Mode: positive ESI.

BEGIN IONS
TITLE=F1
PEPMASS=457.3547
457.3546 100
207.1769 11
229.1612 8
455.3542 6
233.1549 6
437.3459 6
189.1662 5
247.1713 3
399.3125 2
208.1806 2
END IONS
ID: Neutral losses: HF to 437.3459. It comes off at 7.6 min.

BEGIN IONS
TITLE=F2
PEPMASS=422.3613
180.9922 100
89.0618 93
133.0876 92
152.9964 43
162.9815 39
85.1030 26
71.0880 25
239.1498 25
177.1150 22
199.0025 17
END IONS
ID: Fragments with one fitting formula: 89.0618 C4H9O2+, 85.1030 C6H13+. Possible markers: 89.0618 (polyethylene glycol unit). It comes off at 7.6 min.

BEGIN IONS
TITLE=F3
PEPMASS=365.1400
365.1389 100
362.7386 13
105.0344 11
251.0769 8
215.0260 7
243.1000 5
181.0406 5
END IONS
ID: Best ion formula, uncertain: C20H22NaO5+. A better scan would help confirm this. It comes off at 7.7 min.

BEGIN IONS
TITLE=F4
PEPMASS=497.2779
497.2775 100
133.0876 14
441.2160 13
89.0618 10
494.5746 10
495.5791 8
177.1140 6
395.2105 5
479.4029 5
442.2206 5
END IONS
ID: Best ion formula, uncertain: C24H42NaO9+. A better scan would help confirm this. It comes off at 7.7 min.

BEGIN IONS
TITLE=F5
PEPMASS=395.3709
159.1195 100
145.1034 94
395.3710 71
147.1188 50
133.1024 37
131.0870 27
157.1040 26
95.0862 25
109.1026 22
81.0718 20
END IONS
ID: Ion C29H47+, likely [M+H-2H2O]+ of C29H50O2; structure open. Class: Steroids and steroid derivatives. Confidence 0.90. It comes off at 7.8 min.
Peak assignments: 81.0718 = C6H9+; 95.0862 = C7H11+; 109.1026 = C8H13+; 131.0870 = C10H11+; 133.1024 = C10H13+; 147.1188 = C11H15+; 395.3710 = C29H47+ precursor

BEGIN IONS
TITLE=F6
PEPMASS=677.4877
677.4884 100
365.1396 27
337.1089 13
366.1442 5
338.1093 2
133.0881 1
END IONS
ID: Best ion formula, uncertain: C34H70NaO11+. Another ion of the same compound would help confirm this. It comes off at 7.8 min.

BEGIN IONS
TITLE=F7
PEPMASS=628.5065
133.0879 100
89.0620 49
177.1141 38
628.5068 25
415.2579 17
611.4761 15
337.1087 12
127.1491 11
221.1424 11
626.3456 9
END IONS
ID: Best ion formula, uncertain: C32H70NO10+. A better scan would help confirm this. Confidence 0.54. It comes off at 7.8 min.
Peak assignments: 127.1491 = C9H19+; 133.0879 = C6H13O3+; 177.1141 = C8H17O4+; 415.2579 = C18H39O10+; 611.4761 = C32H67O10+ loss of NH3; 628.5068 = C32H70NO10+ precursor
Possible structures for C32H66O10 [M+NH4]+ (probability): CCCCCCCCCCCCCCOCCOCCOCCOCCOCCOCCOCCOCCOCCO (0.22); CCCCCCCCOCCOCCOCCOCCOCCOCCOCCOCCOCCOCCCCCC (0.03); other (0.75)

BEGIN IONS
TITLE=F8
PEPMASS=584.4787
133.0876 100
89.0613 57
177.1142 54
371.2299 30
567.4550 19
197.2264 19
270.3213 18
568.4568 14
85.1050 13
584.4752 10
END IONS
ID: Ion C30H66NO9+, likely [M+NH4]+ of C30H62O9; structure open. A better scan would help confirm this. Confidence 0.74. It comes off at 7.8 min.
Peak assignments: 89.0613 = C4H9O2+; 133.0876 = C6H13O3+; 177.1142 = C8H17O4+; 197.2264 = C14H29+; 371.2299 = C16H35O9+; 584.4752 = C30H66NO9+ precursor
Possible structures for C30H62O9 [M+NH4]+ (probability): CCCCCCCCCCCCCCOCCOCCOCCOCCOCCOCCOCCOCCO (0.48); other (0.52)

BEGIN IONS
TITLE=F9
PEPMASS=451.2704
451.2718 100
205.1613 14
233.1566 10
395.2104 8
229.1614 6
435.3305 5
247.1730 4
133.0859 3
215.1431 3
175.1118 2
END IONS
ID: Best ion formula, uncertain: C23H40NaO7+. Another ion of the same compound would help confirm this. Confidence 0.61. It comes off at 7.9 min.
Peak assignments: 133.0859 = C6H13O3+; 175.1118 = C12H15O+; 205.1613 = C14H21O+; 229.1614 = C16H21O+; 233.1566 = C15H21O2+; 451.2718 = C23H40NaO7+ precursor

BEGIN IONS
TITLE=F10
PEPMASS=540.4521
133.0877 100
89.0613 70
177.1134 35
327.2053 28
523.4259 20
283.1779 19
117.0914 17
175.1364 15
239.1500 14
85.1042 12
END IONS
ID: Tentatively CCCCCCCCCCCCCCOCCOCCOCCOCCOCCOCCOCCO or a related isomer (C28H58O8, [M+NH4]+). A better scan would help confirm this. Confidence 0.59. It comes off at 7.9 min.
Peak assignments: 117.0914 = C6H13O2+; 239.1500 = C10H23O6+; 327.2053 = C14H31O8+; 523.4259 = C28H59O8+ loss of NH3
Possible structures for C28H58O8 [M+NH4]+ (probability): CCCCCCCCCCCCCCOCCOCCOCCOCCOCCOCCOCCO (0.59); other (0.41)

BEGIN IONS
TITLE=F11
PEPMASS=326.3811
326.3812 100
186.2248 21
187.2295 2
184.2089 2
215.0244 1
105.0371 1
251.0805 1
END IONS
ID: Composition C22H48N+; not identified further. A better scan would help confirm this. It comes off at 7.9 min.

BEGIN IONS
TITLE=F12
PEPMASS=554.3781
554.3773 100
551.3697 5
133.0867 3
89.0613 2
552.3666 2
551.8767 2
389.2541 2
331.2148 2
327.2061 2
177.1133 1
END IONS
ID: Fragments with one fitting formula: 89.0613 C4H9O2+. Possible markers: 89.0613 (polyethylene glycol unit). It comes off at 7.9 min.

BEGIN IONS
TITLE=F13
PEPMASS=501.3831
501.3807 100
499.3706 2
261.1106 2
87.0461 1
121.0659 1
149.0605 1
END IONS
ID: Best ion formula, uncertain: C26H54NaO7+. Another ion of the same compound would help confirm this. It comes off at 8.0 min.

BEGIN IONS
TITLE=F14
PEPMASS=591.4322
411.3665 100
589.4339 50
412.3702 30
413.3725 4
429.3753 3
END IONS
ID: Best ion formula, uncertain: C35H59O7+. A better scan would help confirm this. Confidence 0.66. It comes off at 8.0 min.
Peak assignments: 411.3665 = C29H47O+ loss of C6H12O6
Possible structures for C35H58O7 [M+H]+ (probability): CCC(CCC(C)C1CCC2C3C(=O)C=C4CC(OC5OC(CO)C(O)C(O)C5O)CCC4(C)C3CCC12C)C(C)C (0.18); other (0.82)

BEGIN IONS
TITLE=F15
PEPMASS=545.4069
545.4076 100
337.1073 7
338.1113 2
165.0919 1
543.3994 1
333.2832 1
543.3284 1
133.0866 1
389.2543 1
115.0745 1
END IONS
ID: Best ion formula, uncertain: C28H58NaO8+. Another ion of the same compound would help confirm this. It comes off at 8.0 min.

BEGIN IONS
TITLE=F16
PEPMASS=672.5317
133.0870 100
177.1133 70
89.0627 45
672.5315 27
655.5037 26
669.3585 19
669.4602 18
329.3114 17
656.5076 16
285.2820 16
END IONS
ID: Best ion formula, uncertain: C34H74NO11+. A better scan would help confirm this. Confidence 0.73. It comes off at 8.0 min.
Peak assignments: 133.0870 = C6H13O3+; 177.1133 = C8H17O4+; 285.2820 = C18H37O2+; 655.5037 = C34H71O11+ loss of NH3; 672.5315 = C34H74NO11+ precursor
Possible structures for C34H70O11 [M+NH4]+ (probability): CCCCCCCCCCCCCCOCCOCCOCCOCCOCCOCCOCCOCCOCCOCCO (0.24); CCCCCCCOCCOCCOCCOCCOCCOCCOCCOCCOCCOCCOCCCCCCC (0.04); CCCCCCCCOCCOCCOCCOCCOCCOCCOCCOCCOCCOCCOCCCCCC (0.03); other (0.69)

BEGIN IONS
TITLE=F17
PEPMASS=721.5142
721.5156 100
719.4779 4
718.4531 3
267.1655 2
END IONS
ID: Best ion formula, uncertain: C36H74NaO12+. Another ion of the same compound would help confirm this. It comes off at 8.1 min.

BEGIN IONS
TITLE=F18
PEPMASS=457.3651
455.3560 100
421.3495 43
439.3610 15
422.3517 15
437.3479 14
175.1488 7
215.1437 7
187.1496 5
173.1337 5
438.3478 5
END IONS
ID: Ion C30H47O3+, likely [M+H]+ of C30H46O3; structure open. What was isolated is the M+2 isotope of that ion. Confidence 0.70. It comes off at 8.1 min.

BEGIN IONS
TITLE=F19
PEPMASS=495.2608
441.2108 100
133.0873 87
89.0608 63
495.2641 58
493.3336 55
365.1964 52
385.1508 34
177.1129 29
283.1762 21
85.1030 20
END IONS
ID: Best ion formula, uncertain: C30H40O4P+. A better scan would help confirm this. It comes off at 8.1 min.

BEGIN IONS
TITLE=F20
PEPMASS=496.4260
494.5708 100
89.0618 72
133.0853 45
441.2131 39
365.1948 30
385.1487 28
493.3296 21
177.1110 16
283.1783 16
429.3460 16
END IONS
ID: Best ion formula, uncertain: C26H58NO7+. A better scan would help confirm this. It comes off at 8.1 min.

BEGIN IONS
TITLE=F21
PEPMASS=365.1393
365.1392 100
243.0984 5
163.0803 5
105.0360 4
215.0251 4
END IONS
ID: Ion C20H22NaO5+, likely [M+Na]+ of C20H22O5; structure open. It comes off at 8.2 min.

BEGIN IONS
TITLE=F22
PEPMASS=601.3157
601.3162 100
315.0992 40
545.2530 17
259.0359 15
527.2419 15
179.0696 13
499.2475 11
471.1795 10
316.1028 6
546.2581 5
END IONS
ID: Ion C28H51NaO10P+, likely [M+Na]+ of C28H51O10P; structure open. A better scan would help confirm this. Confidence 0.78. It comes off at 8.3 min.
Peak assignments: 471.1795 = C20H33NaO9P+ loss of C8H18O; 527.2419 = C24H41NaO9P+ loss of C4H10O; 545.2530 = C24H43NaO10P+ loss of C4H8; 601.3162 = C28H51NaO10P+ precursor

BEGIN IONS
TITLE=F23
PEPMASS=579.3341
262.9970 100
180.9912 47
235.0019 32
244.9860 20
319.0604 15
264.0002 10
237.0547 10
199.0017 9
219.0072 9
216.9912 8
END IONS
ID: Best ion formula, uncertain: C28H52O10P+. A better scan would help confirm this. It comes off at 8.3 min.

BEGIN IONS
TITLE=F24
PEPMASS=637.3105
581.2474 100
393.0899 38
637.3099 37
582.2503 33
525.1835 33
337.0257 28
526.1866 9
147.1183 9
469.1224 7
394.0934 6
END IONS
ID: Neutral losses: C4H8 to 581.2474. Candidate ion formulas, none certain: C29H49O15+, score 0.21. It comes off at 8.3 min.

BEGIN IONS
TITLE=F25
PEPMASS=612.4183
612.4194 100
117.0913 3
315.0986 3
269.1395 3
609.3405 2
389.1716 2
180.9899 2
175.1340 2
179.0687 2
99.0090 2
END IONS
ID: Fragments with one fitting formula: 99.0090 C4H3O3+. It comes off at 8.4 min.

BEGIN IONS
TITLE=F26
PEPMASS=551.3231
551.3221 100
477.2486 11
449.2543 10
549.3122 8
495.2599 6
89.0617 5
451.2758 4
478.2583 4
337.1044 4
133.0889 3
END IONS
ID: Best ion formula, uncertain: C33H44FN2O4+. A better scan would help confirm this. Confidence 0.70. It comes off at 8.4 min.
Peak assignments: 477.2486 = C30H34FO4+ loss of C3H10N2
Possible structures for C33H43FN2O4 [M+H]+ (probability): Cc1nc2c(cc(C3CCC(C)(C)CC3)n2C)c(-c2cc(F)c3c(c2C)CCCO3)c1C(OC(C)(C)C)C(=O)O (0.27); other (0.73)

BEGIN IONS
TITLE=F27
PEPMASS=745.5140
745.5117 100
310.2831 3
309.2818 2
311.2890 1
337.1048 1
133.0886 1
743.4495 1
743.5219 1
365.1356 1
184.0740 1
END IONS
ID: Best ion formula, uncertain: C38H74NaO12+. Another ion of the same compound would help confirm this. It comes off at 8.5 min.

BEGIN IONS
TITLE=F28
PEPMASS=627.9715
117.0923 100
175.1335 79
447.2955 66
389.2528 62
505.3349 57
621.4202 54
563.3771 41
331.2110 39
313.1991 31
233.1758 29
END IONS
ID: No annotation. It comes off at 8.6 min.

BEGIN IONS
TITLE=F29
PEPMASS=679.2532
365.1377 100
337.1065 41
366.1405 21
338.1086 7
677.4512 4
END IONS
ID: Candidate ion formulas, none certain: C40H39O10+, score 0.14. It comes off at 8.6 min.

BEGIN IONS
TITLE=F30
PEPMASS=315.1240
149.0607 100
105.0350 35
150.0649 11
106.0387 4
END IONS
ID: Likely Diethylene glycol dibenzoate, O=C(OCCOCCOC(=O)c1ccccc1)c1ccccc1 or a close isomer (C18H18O5, [M+H]+). Confidence 0.89. It comes off at 8.6 min.
Peak assignments: 105.0350 = C7H5O+; 149.0607 = C9H9O2+ loss of C9H10O3
Possible structures for C18H18O5 [M+H]+ (probability): Diethylene glycol dibenzoate, O=C(OCCOCCOC(=O)c1ccccc1)c1ccccc1 (0.42); other (0.58)

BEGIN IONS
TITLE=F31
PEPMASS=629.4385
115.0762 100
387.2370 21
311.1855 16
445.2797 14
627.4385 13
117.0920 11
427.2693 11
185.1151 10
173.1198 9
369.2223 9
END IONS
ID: Best ion formula, uncertain: C36H62NaO7+. A better scan would help confirm this. Confidence 0.68. It comes off at 8.7 min.
Peak assignments: 115.0762 = C6H11O2+; 117.0920 = C6H13O2+; 185.1151 = C8H18NaO3+; 369.2223 = C18H34NaO6+

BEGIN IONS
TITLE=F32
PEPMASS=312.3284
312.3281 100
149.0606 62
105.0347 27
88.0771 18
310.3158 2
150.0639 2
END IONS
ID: Composition C20H42NO+; not identified further. A better scan would help confirm this. It comes off at 8.9 min.

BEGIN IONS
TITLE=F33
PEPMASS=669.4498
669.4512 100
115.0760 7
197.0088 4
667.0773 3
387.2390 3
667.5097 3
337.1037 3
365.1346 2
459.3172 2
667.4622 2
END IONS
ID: Best ion formula, uncertain: C35H67NaO8P+. Another ion of the same compound would help confirm this. It comes off at 9.0 min.

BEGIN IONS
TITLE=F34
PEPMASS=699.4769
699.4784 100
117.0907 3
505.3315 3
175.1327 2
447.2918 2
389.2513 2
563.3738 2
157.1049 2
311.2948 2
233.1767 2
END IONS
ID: Best ion formula, uncertain: C38H69NO8P+. What was isolated is the M+1 isotope of that ion. Confidence 0.52. It comes off at 9.0 min.

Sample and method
Source: Homo sapiens
Acquired on: maXis
Preparation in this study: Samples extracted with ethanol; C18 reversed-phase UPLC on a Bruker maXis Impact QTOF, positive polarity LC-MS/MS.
Clinical group: healthy late preterm infant
Material: oral cavity swab
Method: C18 RP-UPLC maXis Impact positive mode
Tags: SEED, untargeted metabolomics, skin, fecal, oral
